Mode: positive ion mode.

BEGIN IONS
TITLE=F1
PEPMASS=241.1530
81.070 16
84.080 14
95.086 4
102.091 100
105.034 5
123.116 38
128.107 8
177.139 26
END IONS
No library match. Tentative formulas, best first: C12H21N2O3+ (91% of fragment height). If right, neutral C12H20N2O3, [M+H]+. Under C12H21N2O3+: main product ions: 177.139 C11H17N2+, 128.107 C7H14NO+, 123.116 C9H15+, 105.034 C7H5O+, 102.091 C5H12NO+, 95.086 C7H11+, 84.080 C5H10N+, 81.070 C6H9+. Retention time: 1.7 min.

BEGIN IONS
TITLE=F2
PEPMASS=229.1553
70.065 39 C4H8N+
72.082 25 C4H10N+
86.096 55 C5H12N+
105.034 46 C7H5O+
116.071 100 C5H10NO2+
117.074 6
138.097 6
149.059 41
151.075 6 C9H11O2+ loss of C2H10N2O
167.070 16
END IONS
Likely formula C11H20N2O3 ([M+H]+, ion C11H21N2O3+). Class: Carboxylic acids and derivatives. (p = 0.89). Retention time: 0.9 min.
Candidates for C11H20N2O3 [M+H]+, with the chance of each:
Leucylproline, CC(C)CC(N)C(=O)N1CCCC1C(=O)O (0.15)
H-Ile-Pro-OH, CCC(C)C(N)C(=O)N1CCCC1C(=O)O (0.04)
none of these (0.81)

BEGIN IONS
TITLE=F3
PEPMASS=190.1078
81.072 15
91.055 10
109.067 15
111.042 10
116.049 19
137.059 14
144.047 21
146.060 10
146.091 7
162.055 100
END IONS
Likely formula C8H12O4 ([M+NH4]+, ion C8H16NO4+). Much of the strong signal is not assigned to this ion. Retention time: 1.2 min.

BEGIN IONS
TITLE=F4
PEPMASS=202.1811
84.081 20 C5H10N+
85.028 12 C4H5O2+
85.065 19 C5H9O+
94.064 8 C6H8N+
102.091 100 C5H12NO+
114.091 16 C6H12NO+ loss of C5H12O
123.117 13 C9H15+ loss of C2H9NO2
132.102 18 C6H14NO2+ loss of C5H10
144.101 22 C7H14NO2+ loss of C4H10
202.181 50 precursor
END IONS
[M+H]+ of C11H23NO2; best candidate, uncertain: 4-Hydroxy-1-(2-hydroxyethyl)-2,2,6,6-tetramethylpiperidine, CC1(C)CC(O)CC(C)(C)N1CCO. (p = 0.55). Retention time: 0.3 min.
Candidates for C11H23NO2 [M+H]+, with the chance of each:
4-Hydroxy-1-(2-hydroxyethyl)-2,2,6,6-tetramethylpiperidine, CC1(C)CC(O)CC(C)(C)N1CCO (0.55)
1-(1-hydroxyethyl)-2,2,6,6-tetramethylpiperidin-4-ol, CC(O)N1C(C)(C)CC(O)CC1(C)C (0.05)
2,6-diethyl-1-hydroxy-2,6-dimethylpiperidin-4-ol, CCC1(C)CC(O)CC(C)(CC)N1O (0.05)
1-(2-hydroxyethyl)-2,2,5,5-tetramethylpiperidin-4-ol, CC1(C)CN(CCO)C(C)(C)CC1O (0.04)
none of these (0.31)

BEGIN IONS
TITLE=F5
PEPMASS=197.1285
82.053 20
92.050 14 C6H6N+
95.059 18 C5H7N2+
100.075 37 C5H10NO+ loss of C5H7NO
120.044 41 C7H6NO+ loss of C3H11NO
121.029 55
137.107 18 C8H13N2+ loss of C2H4O2
151.123 100 C9H15N2+ loss of CH2O2
179.117 95 C10H15N2O+ loss of H2O
197.128 13 precursor
END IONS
Likely formula C10H16N2O2 ([M+H]+, ion C10H17N2O2+). (p = 0.82). Retention time: 0.8 min.
Candidates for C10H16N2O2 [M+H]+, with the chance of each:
7-(1H-imidazol-5-yl)heptanoic acid, O=C(O)CCCCCCc1cnc[nH]1 (0.45)
none of these (0.55)

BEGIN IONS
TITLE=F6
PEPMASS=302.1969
81.070 16 C6H9+
100.076 23 C5H10NO+
102.091 100 C5H12NO+
120.080 18 C8H10N+
123.117 55 C9H15+
145.049 30 C6H9O4+
162.077 21 C6H12NO4+
202.107 56 C9H16NO4+
265.154 19
302.196 46 precursor
END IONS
Likely formula C15H27NO5 ([M+H]+, ion C15H28NO5+). This scan alone may not settle the call. (p = 0.77). Retention time: 0.5 min.
Candidates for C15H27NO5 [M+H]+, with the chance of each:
CC1(C)CC(O)CC(C)(C)N1CCOC(=O)CCC(=O)O (0.42)
none of these (0.58)

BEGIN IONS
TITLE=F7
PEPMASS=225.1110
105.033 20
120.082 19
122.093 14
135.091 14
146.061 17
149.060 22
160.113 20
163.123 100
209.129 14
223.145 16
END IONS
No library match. No confident formula. Retention time: 0.8 min.

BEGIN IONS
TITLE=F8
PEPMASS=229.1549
70.066 51 C4H8N+
72.079 16 C4H10N+
86.097 56 C5H12N+
105.034 40 C7H5O+
116.070 100 C5H10NO2+
117.074 7
149.059 41
150.066 10
167.071 18
229.154 9 precursor
END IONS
Likely formula C11H20N2O3 ([M+H]+, ion C11H21N2O3+). Class: Carboxylic acids and derivatives. (p = 0.86). Retention time: 0.9 min.
Candidates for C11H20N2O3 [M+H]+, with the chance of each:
Leucylproline, CC(C)CC(N)C(=O)N1CCCC1C(=O)O (0.15)
H-Ile-Pro-OH, CCC(C)C(N)C(=O)N1CCCC1C(=O)O (0.07)
none of these (0.78)

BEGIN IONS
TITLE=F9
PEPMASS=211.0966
95.049 12 C6H7O+
100.075 31
105.034 100 C7H5O+
114.092 51
131.085 8 C10H11+ loss of CH4O4
149.060 67 C9H9O2+ loss of C2H6O2
151.122 13
165.136 10
166.149 11
193.134 10
END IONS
Likely formula C11H14O4 ([M+H]+, ion C11H15O4+). (p = 0.88). Retention time: 1.2 min.
Candidates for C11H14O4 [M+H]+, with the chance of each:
2-(2-Hydroxyethoxy)ethyl benzoate, O=C(OCCOCCO)c1ccccc1 (0.39)
2-(methoxymethoxy)ethyl benzoate, COCOCCOC(=O)c1ccccc1 (0.26)
none of these (0.35)

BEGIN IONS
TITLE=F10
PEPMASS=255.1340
105.034 22 C7H5O+
120.082 24 C8H10N+
134.096 34 C9H12N+
148.112 100 C10H14N+
175.124 35 C11H15N2+ loss of CH4O4
218.155 18
219.150 32
235.146 17
237.159 29
253.154 18
END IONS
Ion formula probably C12H19N2O4+. (p = 0.53). Retention time: 0.7 min.
Candidates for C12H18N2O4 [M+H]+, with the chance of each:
pyrraline, NC(CCCCn1c(C=O)ccc1CO)C(=O)O (0.45)
none of these (0.55)

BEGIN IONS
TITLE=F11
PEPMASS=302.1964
81.070 15 C6H9+
84.081 10 C5H10N+
102.091 100 C5H12NO+
123.117 46 C9H15+
128.107 15 C7H14NO+
205.134 8
219.151 6
247.145 7
265.154 6
302.197 27 precursor
END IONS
[M+H]+ of C15H27NO5; best candidate, uncertain: CC1(C)CC(OC(=O)CCC(=O)O)CC(C)(C)N1CCO. (p = 0.62). Retention time: 0.8 min.
Candidates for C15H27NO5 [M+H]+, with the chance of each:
CC1(C)CC(OC(=O)CCC(=O)O)CC(C)(C)N1CCO (0.62)
CC1(C)CC(O)CC(C)(C)N1CCOC(=O)CCC(=O)O (0.05)
CCON1C(C)(C)CC(OC(=O)CCC(=O)O)CC1(C)C (0.04)
CC(O)N1C(C)(C)CC(OC(=O)CCC(=O)O)CC1(C)C (0.03)
none of these (0.26)

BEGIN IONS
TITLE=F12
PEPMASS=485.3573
102.091 80 C5H12NO+
123.116 12 C9H15+
128.107 7 C7H14NO+
184.169 10 C11H22NO+
283.116 8
283.152 48 C15H23O5+
284.154 8
287.100 16
302.196 27 C15H28NO5+
485.358 100 precursor
END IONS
Tentatively CC1(C)CC(OC(=O)CCC(=O)OC2CC(C)(C)N(CCO)C(C)(C)C2)CC(C)(C)N1CCO or a related isomer (C26H48N2O6, [M+H]+). (p = 0.52). Retention time: 1.6 min.
Candidates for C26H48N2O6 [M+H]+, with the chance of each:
CC1(C)CC(OC(=O)CCC(=O)OC2CC(C)(C)N(CCO)C(C)(C)C2)CC(C)(C)N1CCO (0.39)
CCON1C(C)(C)CC(OC(=O)CCC(=O)OC2CC(C)(C)N(OCC)C(C)(C)C2)CC1(C)C (0.06)
none of these (0.55)

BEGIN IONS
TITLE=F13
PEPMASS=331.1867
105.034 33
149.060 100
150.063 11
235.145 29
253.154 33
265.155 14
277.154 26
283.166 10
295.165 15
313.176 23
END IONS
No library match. Tentative formulas, best first: C15H27N2O6+ (94% of fragment height). If right, neutral C15H26N2O6, [M+H]+. Under C15H27N2O6+: peaks explained: 313.176 C15H25N2O5+, 295.165 C15H23N2O4+, 283.166 C14H23N2O4+, 277.154 C15H21N2O3+, 265.155 C14H21N2O3+, 253.154 C13H21N2O3+, 235.145 C13H19N2O2+, 149.060 C9H9O2+, 105.034 C7H5O+. Mass differences fit H2O to 313.176, 2 H2O to 295.165, 3 H2O to 277.154. Retention time: 1.1 min.

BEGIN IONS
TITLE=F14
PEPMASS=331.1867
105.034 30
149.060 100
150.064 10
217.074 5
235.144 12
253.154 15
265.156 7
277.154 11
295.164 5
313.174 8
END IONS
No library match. Tentative formulas, best first: C15H27N2O6+ (90% of fragment height). If right, neutral C15H26N2O6, [M+H]+. Under C15H27N2O6+: peaks explained: 313.174 C15H25N2O5+, 295.164 C15H23N2O4+, 277.154 C15H21N2O3+, 265.156 C14H21N2O3+, 253.154 C13H21N2O3+, 235.144 C13H19N2O2+, 149.060 C9H9O2+, 105.034 C7H5O+. Mass differences fit 3 H2O to 277.154. Retention time: 0.9 min.

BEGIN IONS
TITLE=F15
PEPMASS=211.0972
105.034 100 C7H5O+
123.091 11
148.075 12
149.060 42 C9H9O2+ loss of C2H6O2
149.107 18
163.122 18
164.108 11
177.105 13
191.117 10
195.151 10
END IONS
Ion formula probably C11H15O4+. (p = 0.84). Retention time: 0.7 min.
Candidates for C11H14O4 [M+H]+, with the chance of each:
2-(2-Hydroxyethoxy)ethyl benzoate, O=C(OCCOCCO)c1ccccc1 (0.31)
2,4-dihydroxybutyl benzoate, O=C(OCC(O)CCO)c1ccccc1 (0.07)
2,3-dihydroxybutyl benzoate, CC(O)C(O)COC(=O)c1ccccc1 (0.06)
(2-hydroxy-3-methoxypropyl) benzoate, COCC(O)COC(=O)c1ccccc1 (0.06)
none of these (0.50)

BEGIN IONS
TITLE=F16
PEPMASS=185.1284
84.081 8 C5H10N+
97.066 6 C6H9O+ loss of C3H8N2O
98.060 62 C5H8NO+ loss of C4H9NO
100.075 9 C5H10NO+ loss of C4H7NO
102.091 53 C5H12NO+ loss of C4H5NO
109.066 7 C7H9O+ loss of C2H8N2O
123.091 8 C7H11N2+ loss of C2H6O2
126.091 100 C7H12NO+ loss of C2H5NO
137.105 6 C8H13N2+ loss of CH4O2
141.042 6
END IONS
Ion formula probably C9H17N2O2+. (p = 0.61). Retention time: 0.6 min.
Candidates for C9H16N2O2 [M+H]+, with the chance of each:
N-[3-(2-oxopyrrolidin-1-yl)propyl]acetamide, CC(=O)NCCCN1CCCC1=O (0.24)
none of these (0.76)

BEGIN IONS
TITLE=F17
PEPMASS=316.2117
99.043 11 C5H7O2+
105.034 48 C7H5O+
115.039 11 C5H7O3+
149.060 100 C9H9O2+
150.063 11
159.067 22
176.092 18 C7H14NO4+
216.123 69 C10H18NO4+
217.127 9
316.211 20 precursor
END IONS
Tentatively COC(=O)CCC(=O)OCCN1C(C)(C)CC(O)CC1(C)C or a related isomer (C16H29NO5, [M+H]+). (p = 0.52). Retention time: 0.9 min.
Candidates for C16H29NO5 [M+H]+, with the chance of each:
COC(=O)CCC(=O)OCCN1C(C)(C)CC(O)CC1(C)C (0.41)
C=C(CC(=O)OC)OOCCN1C(C)(C)CC(O)CC1(C)C (0.07)
COC(=O)CCC(=O)OCCN1C(C)(C)CCC(O)C1(C)C (0.05)
none of these (0.47)

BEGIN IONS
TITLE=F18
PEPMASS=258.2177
84.046 10 C4H6NO+
86.097 9 C5H12N+
100.076 100 C5H10NO+
105.035 11
123.081 8 C8H11O+
128.107 25 C7H14NO+
142.122 24 C8H16NO+
152.129 9
181.134 10 C10H17N2O+ loss of C3H11NO
258.218 12 precursor
END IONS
Likely formula C13H27N3O2 ([M+H]+, ion C13H28N3O2+). This scan alone may not settle the call. (p = 0.74). Retention time: 0.6 min.

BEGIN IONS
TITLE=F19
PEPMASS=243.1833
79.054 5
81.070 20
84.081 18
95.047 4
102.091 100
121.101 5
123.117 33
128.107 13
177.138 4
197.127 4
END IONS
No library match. No confident formula. Fragments with one fitting formula: 84.081 C5H10N+, 81.070 C6H9+. Retention time: 1.5 min.

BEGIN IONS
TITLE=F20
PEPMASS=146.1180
72.081 8 C4H10N+ loss of C3H6O2
84.081 27 C5H10N+ loss of C2H6O2
86.097 5 C5H12N+ loss of C2H4O2
87.044 78 C4H7O2+ loss of C3H9N
98.095 6 C6H12N+ loss of CH4O2
102.056 5 C4H8NO2+ loss of C3H8
144.103 100
146.118 32 precursor
END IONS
[M]+ of C7H16NO2; best candidate, uncertain: Acetylcholine, CC(=O)OCC[N+](C)(C)C. (p = 0.55). Retention time: 0.3 min.
Candidates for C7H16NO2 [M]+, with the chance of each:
Acetylcholine, CC(=O)OCC[N+](C)(C)C (0.55)
Deoxycarnitine, C[N+](C)(C)CCCC(=O)O (0.09)
none of these (0.36)

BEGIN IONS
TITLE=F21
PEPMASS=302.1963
100.075 22 C5H10NO+
102.092 100 C5H12NO+
120.081 32 C8H10N+
123.117 34 C9H15+
132.102 18 C6H14NO2+
145.050 47 C6H9O4+
162.077 16 C6H12NO4+
166.086 17 C9H12NO2+
202.108 77 C9H16NO4+
302.197 44 precursor
END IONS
Likely formula C15H27NO5 ([M+H]+, ion C15H28NO5+). This scan alone may not settle the call. (p = 0.77). Retention time: 0.6 min.
Candidates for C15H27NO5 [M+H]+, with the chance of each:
CC1(C)CC(O)CC(C)(C)N1CCOC(=O)CCC(=O)O (0.42)
none of these (0.58)

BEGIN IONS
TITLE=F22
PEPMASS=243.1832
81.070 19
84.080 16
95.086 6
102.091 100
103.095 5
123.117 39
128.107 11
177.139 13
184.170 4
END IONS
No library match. Tentative formulas, best first: C11H23N4O2+ (87% of fragment height). Fragments with one fitting formula: 95.086 C7H11+, 84.080 C5H10N+. Retention time: 1.6 min.

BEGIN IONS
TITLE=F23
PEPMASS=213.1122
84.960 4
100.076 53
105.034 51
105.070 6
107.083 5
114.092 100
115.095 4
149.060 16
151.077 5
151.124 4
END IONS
Ion formula probably C11H17O4+. This scan alone may not settle the call. Much of the strong signal is not assigned to this ion. Retention time: 1.1 min.

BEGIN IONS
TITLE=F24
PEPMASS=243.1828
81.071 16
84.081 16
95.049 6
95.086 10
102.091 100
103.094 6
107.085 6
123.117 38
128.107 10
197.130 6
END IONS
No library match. Tentative formulas, best first: C11H23N4O2+ (85% of fragment height). Fragments with one fitting formula: 123.117 C9H15+, 95.086 C7H11+, 84.081 C5H10N+, 81.071 C6H9+. Retention time: 1.5 min.

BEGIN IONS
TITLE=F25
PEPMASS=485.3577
102.091 80 C5H12NO+
123.117 16 C9H15+
128.106 9 C7H14NO+
184.169 9 C11H22NO+
283.115 7
283.152 20 C15H23O5+
287.100 9
302.197 30 C15H28NO5+
303.200 7
485.358 100 precursor
END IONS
[M+H]+ of C26H48N2O6; best candidate, uncertain: CC1(C)CC(OC(=O)CCC(=O)OC2CC(C)(C)N(CCO)C(C)(C)C2)CC(C)(C)N1CCO. (p = 0.69). Retention time: 1.7 min.
Candidates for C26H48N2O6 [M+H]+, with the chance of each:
CC1(C)CC(OC(=O)CCC(=O)OC2CC(C)(C)N(CCO)C(C)(C)C2)CC(C)(C)N1CCO (0.69)
CCON1C(C)(C)CC(OC(=O)CCC(=O)OC2CC(C)(C)N(OCC)C(C)(C)C2)CC1(C)C (0.04)
none of these (0.27)

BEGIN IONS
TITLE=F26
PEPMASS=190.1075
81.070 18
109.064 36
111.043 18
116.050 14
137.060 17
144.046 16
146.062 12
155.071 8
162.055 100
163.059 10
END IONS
Likely formula C8H12O4 ([M+NH4]+, ion C8H16NO4+). Much of the strong signal is not assigned to this ion. Retention time: 1.3 min.

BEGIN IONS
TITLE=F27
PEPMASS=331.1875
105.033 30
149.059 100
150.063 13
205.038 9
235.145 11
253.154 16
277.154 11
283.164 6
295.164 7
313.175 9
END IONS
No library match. Tentative formulas, best first: C15H27N2O6+ (86% of fragment height). Mass differences fit 3 H2O to 277.154. Retention time: 0.9 min.

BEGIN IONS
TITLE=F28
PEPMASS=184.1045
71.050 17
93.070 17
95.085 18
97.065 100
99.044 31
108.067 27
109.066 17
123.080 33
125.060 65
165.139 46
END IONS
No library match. No confident formula. Retention time: 1.7 min.

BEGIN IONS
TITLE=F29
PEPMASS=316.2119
105.033 29 C7H5O+
114.091 17 C6H12NO+
115.039 18 C5H7O3+
149.060 100 C9H9O2+
150.064 10
159.066 43 C7H11O4+
176.093 30 C7H14NO4+
188.070 13
216.124 91 C10H18NO4+
316.212 26 precursor
END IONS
Tentatively COC(=O)CCC(=O)OCCN1C(C)(C)CC(O)CC1(C)C or a related isomer (C16H29NO5, [M+H]+). (p = 0.52). Retention time: 1.0 min.
Candidates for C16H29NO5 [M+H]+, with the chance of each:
COC(=O)CCC(=O)OCCN1C(C)(C)CC(O)CC1(C)C (0.41)
C=C(CC(=O)OC)OOCCN1C(C)(C)CC(O)CC1(C)C (0.07)
COC(=O)CCC(=O)OCCN1C(C)(C)CCC(O)C1(C)C (0.05)
none of these (0.47)

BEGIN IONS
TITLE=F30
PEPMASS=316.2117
99.045 11 C5H7O2+
105.034 33 C7H5O+
114.091 11 C6H12NO+
115.039 17 C5H7O3+
149.060 59 C9H9O2+
159.066 62 C7H11O4+
176.091 20 C7H14NO4+
216.123 100 C10H18NO4+
297.180 14
316.212 27 precursor
END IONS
Tentatively COC(=O)CCC(=O)OCCN1C(C)(C)CC(O)CC1(C)C or a related isomer (C16H29NO5, [M+H]+). (p = 0.52). Retention time: 1.4 min.
Candidates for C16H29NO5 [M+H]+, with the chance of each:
COC(=O)CCC(=O)OCCN1C(C)(C)CC(O)CC1(C)C (0.41)
C=C(CC(=O)OC)OOCCN1C(C)(C)CC(O)CC1(C)C (0.07)
COC(=O)CCC(=O)OCCN1C(C)(C)CCC(O)C1(C)C (0.05)
none of these (0.47)

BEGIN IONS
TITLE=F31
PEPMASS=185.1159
71.048 20 C4H7O+
79.056 19
81.071 22 C6H9+
95.049 17 C6H7O+ loss of C4H10O2
95.085 40 C7H11+ loss of C3H6O3
97.065 100 C6H9O+ loss of C4H8O2
99.044 19 C5H7O2+ loss of C5H10O
123.080 42 C8H11O+ loss of C2H6O2
125.059 80 C7H9O2+ loss of C3H8O
126.064 17
END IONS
Ion formula probably C10H17O3+. (p = 0.53). Retention time: 1.5 min.

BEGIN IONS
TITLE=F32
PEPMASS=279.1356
91.053 11 C7H7+
107.048 13 C7H7O+
116.071 20 C5H10NO2+
119.049 19 C8H7O+
120.081 35 C8H10N+
132.066 23 C5H10NO3+
136.076 100 C8H10NO+
137.080 13
182.081 11 C9H12NO3+ loss of C5H7NO
214.146 10
END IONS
Likely formula C14H18N2O4 ([M+H]+, ion C14H19N2O4+). Class: Carboxylic acids and derivatives. (p = 0.80). Retention time: 0.6 min.

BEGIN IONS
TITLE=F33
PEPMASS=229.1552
70.066 16 C4H8N+
96.081 7 C6H10N+
105.033 6 C7H5O+
114.056 8 C5H8NO2+
124.076 6 C7H10NO+
142.086 100 C7H12NO2+ loss of C4H9NO
149.061 6
151.123 6 C9H15N2+ loss of C2H6O3
193.134 5 C11H17N2O+ loss of 2 H2O
229.155 89 precursor
END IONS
[M]+ of C11H21N2O3; best candidate, uncertain: Tmap, CC(C(=O)N1CCCC1C(=O)[O-])[N+](C)(C)C. (p = 0.63). Retention time: 0.4 min.
Candidates, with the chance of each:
Tmap, CC(C(=O)N1CCCC1C(=O)[O-])[N+](C)(C)C as [M]+ (0.63)
C[N+](C)(C)CCC(=O)N1CCCC1C(=O)O as [M]+ (in silico) (0.03)
none of these (0.34)

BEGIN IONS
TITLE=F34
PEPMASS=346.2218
84.079 14 C5H10N+
102.091 100 C5H12NO+
114.091 15 C6H12NO+
123.117 20 C9H15+
163.077 8
183.098 11
217.078 12
231.170 10
233.078 25
346.221 22 precursor
END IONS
Likely formula C17H31NO6 ([M+H]+, ion C17H32NO6+). This scan alone may not settle the call. (p = 0.80). Retention time: 1.1 min.
Candidates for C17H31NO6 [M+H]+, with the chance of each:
CC1(C)CC(OC(=O)CCC(=O)OCCO)CC(C)(C)N1CCO (in silico) (0.10)
CC1(C)CC(OCCOC(=O)CCC(=O)O)CC(C)(C)N1CCO (in silico) (0.03)
none of these (0.87)

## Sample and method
Sample origin: Homo sapiens
Acquired on: impact
Clinical group: healthy
Method: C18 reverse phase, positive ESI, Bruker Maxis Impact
Extract: methanol-water (1:1)
Material: feces
Data set: SEED Grants - - Fecal
